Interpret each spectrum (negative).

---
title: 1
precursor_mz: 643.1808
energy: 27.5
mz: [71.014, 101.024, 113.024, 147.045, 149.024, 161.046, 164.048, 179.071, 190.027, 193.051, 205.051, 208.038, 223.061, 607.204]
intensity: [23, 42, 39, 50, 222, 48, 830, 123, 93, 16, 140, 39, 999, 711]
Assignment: Best ion formula, uncertain: C29H36ClO14-. (p = 0.67).
Fragment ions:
  607.204 = C29H35O14- loss of HCl
  223.061 = C11H11O5-
  205.051 = C11H9O4-
  179.071 = C10H11O3-
  164.048 = C9H8O3-•
  161.046 = C6H9O5-
  149.024 = C8H5O3-
  147.045 = C9H7O2-
  101.024 = C4H5O3-

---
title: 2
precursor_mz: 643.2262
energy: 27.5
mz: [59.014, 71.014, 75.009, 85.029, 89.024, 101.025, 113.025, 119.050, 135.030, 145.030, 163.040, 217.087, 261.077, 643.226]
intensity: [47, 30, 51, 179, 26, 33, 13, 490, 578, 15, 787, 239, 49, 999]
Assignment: Ion C29H39O16-, likely [M-H]- of C29H40O16; structure open. (p = 0.75).
Fragment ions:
  643.226 = precursor
  261.077 = C14H13O5-
  217.087 = C13H13O3-
  163.040 = C9H7O3-
  135.030 = C4H7O5-
  119.050 = C8H7O-
  101.025 = C4H5O3-
  85.029 = C4H5O2-
  75.009 = C2H3O3-
  59.014 = C2H3O2-

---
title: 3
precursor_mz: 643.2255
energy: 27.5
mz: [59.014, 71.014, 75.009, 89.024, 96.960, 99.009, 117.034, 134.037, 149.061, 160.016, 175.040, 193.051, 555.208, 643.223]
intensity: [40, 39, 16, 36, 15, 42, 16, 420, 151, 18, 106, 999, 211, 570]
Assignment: Ion C29H39O16-, likely [M-H]- of C29H40O16; structure open. (p = 0.74).
Fragment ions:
  643.223 = precursor
  555.208 = C26H35O13- loss of C3H4O3
  193.051 = C10H9O4-
  175.040 = C10H7O3-
  149.061 = C9H9O2-
  134.037 = C8H6O2-•
  99.009 = C4H3O3-
  59.014 = C2H3O2-

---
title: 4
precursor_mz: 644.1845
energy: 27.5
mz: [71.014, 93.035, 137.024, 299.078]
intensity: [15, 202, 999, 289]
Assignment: Best ion formula, uncertain: C27H34NO17-. (p = 0.52).
Fragment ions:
  299.078 = C13H15O8-
  137.024 = C7H5O3-
  93.035 = C6H5O-

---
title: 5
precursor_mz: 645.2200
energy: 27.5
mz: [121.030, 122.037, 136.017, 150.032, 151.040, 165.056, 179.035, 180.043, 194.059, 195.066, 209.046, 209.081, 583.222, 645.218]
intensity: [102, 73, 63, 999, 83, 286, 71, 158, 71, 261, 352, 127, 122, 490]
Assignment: Best ion formula, uncertain: C32H37O14-. (p = 0.90).
Fragment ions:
  645.218 = precursor
  209.081 = C11H13O4-
  209.046 = C10H9O5-
  195.066 = C10H11O4-
  180.043 = C9H8O4-•
  179.035 = C9H7O4-
  165.056 = C9H9O3-
  151.040 = C8H7O3-
  150.032 = C8H6O3-•
  121.030 = C7H5O2-

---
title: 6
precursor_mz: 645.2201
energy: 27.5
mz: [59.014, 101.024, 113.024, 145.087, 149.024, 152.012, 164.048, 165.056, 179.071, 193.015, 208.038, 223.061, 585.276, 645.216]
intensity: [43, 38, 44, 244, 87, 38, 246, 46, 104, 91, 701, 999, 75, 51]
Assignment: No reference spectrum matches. Candidate ion formulas, none certain: C32H37O14- (score 0.60, explains 96%). The first would be C32H38O14 as [M-H]-. If C32H37O14-: fragment formulas: 223.061 C11H11O5-, 193.015 C9H5O5-, 179.071 C10H11O3-, 165.056 C9H9O3-, 149.024 C8H5O3-, 145.087 C7H13O3-, 113.024 C5H5O3-, 59.014 C2H3O2-.

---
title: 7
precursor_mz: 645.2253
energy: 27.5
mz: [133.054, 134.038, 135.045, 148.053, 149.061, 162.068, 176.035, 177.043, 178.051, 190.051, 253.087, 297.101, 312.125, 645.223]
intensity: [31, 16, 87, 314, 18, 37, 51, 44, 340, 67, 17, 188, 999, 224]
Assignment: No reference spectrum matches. Candidate ion formulas, none certain: C38H33N2O8- (score 0.09, explains 96%).

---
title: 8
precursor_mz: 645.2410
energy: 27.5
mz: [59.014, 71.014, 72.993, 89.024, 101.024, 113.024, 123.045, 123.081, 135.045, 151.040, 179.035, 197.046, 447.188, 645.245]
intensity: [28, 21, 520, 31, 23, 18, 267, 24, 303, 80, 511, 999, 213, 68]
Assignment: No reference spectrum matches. Candidate ion formulas, none certain: C29H41O16- (score 0.81, explains 100%). If C29H41O16-: peaks explained: 447.188 C20H31O11-, 197.046 C9H9O5-, 179.035 C9H7O4-, 151.040 C8H7O3-, 135.045 C8H7O2-, 123.045 C7H7O2-, 72.993 C2HO3-.

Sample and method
Organism listed for the study: Coptis chinensis
MS platform: Q Exactive
Title: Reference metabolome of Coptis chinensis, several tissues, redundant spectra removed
